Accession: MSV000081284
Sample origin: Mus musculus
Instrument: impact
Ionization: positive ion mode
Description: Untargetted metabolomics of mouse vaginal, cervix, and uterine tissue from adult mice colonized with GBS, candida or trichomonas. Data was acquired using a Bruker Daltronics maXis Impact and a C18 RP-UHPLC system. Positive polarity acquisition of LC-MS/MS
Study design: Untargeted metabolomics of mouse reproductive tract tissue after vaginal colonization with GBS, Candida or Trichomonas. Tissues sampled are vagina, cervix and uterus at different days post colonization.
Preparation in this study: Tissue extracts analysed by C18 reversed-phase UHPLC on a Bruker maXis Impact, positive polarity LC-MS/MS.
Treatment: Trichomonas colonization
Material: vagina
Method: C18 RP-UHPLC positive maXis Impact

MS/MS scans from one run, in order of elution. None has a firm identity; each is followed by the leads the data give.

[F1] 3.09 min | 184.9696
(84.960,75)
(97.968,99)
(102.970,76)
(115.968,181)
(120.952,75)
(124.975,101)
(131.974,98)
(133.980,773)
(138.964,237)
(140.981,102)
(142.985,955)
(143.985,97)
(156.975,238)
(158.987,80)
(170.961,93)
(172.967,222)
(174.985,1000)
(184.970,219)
Likely inorganic or metal-containing ion.

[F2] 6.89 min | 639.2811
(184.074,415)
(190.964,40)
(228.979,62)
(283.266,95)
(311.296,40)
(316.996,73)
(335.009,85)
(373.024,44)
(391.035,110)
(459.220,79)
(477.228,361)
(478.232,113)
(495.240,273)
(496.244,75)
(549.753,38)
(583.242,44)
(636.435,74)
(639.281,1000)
Neutral losses: C6H10O5 to 477.228, C6H12O6 to 459.220.

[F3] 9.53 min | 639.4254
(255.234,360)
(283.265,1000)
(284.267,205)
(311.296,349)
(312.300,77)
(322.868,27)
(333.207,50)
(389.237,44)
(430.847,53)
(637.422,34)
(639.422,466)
Tentative formulas, best first: C39H59O7+, score 0.38.

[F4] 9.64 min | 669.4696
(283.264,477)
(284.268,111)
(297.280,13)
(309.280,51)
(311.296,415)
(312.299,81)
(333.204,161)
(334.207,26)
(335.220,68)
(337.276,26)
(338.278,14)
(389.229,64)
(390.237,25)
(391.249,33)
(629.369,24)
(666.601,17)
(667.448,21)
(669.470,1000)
Tentative formulas, best first: C36H65N2O9+, score 0.31.
